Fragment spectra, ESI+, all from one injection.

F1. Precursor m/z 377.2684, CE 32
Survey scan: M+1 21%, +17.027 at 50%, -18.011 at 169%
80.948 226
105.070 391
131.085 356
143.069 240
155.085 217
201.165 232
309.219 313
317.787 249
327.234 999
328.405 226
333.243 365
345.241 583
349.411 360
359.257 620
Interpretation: Best ion formula, uncertain: C23H37O4+. RT = 791 s

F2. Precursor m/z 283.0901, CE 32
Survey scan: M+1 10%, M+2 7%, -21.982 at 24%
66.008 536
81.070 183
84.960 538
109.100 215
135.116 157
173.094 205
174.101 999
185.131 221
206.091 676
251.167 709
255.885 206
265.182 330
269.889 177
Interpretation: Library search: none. No confident formula. By mass alone: 81.070 C6H9+. RT = 792 s

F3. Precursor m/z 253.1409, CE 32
57.070 108 C4H9+
84.960 130
95.085 34
97.028 73 C5H5O2+
98.984 138
109.101 45 C8H13+
123.044 70 C7H7O2+
141.054 338 C7H9O3+
163.006 44
179.106 154 C11H15O2+ (loss of CH7NaO2)
183.117 36
197.117 999 C11H17O3+ (loss of CH5NaO)
221.152 42
238.947 59
Interpretation: Best ion formula, uncertain: C12H22NaO4+. This ion alone may not settle the call. Confidence 0.67. The spectrum may be mixed. RT = 793 s

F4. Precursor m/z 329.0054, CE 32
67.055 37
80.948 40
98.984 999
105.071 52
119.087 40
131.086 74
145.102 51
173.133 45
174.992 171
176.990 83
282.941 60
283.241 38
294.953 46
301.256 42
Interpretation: Reads as inorganic or metal-containing ion. Confidence 0.80. The spectrum may be mixed. RT = 793 s

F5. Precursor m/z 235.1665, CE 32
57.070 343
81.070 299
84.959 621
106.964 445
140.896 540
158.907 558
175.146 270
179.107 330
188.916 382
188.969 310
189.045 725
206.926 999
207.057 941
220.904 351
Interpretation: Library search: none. No confident formula. By mass alone: 81.070 C6H9+, 57.070 C4H9+. The spectrum may be mixed. RT = 794 s

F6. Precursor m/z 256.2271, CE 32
67.054 380 C5H7+
69.070 590 C5H9+
81.070 632 C6H9+
83.085 490 C6H11+
95.086 999 C7H11+
97.101 740 C7H13+
109.101 535 C8H13+
121.101 432 C9H13+
123.117 342 C9H15+
168.926 373
196.920 559
196.957 744
203.179 727 C15H23+ (loss of 2 H2O + NH3)
221.190 559 C15H25O+ (loss of H2O + NH3)
Interpretation: C15H30NO2+; most likely C15H26O2 as [M+NH4]+. No structure assigned. Confidence 0.90. The spectrum may be mixed. RT = 797 s

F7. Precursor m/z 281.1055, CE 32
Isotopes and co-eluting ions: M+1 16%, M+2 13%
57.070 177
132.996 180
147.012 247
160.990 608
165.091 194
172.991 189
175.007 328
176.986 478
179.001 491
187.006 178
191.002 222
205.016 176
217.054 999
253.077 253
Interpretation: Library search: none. Ranked ion formulas (unconfirmed): C11H21O6S+ (48% of fragment height). By mass alone: 57.070 C4H9+. RT = 797 s

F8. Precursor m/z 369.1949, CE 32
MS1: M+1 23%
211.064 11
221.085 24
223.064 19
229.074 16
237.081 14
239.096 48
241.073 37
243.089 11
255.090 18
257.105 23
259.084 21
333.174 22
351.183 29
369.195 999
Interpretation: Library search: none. No confident formula. Losses from the precursor: H2O to 351.183, 2 H2O to 333.174. RT = 797 s

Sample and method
Instrument: Thermo Q Exactive HF-X Orbitrap
Study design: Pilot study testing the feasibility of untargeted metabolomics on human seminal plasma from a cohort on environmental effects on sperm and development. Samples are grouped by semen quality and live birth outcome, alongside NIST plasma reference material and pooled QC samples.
Run type: pooled QC
Sample: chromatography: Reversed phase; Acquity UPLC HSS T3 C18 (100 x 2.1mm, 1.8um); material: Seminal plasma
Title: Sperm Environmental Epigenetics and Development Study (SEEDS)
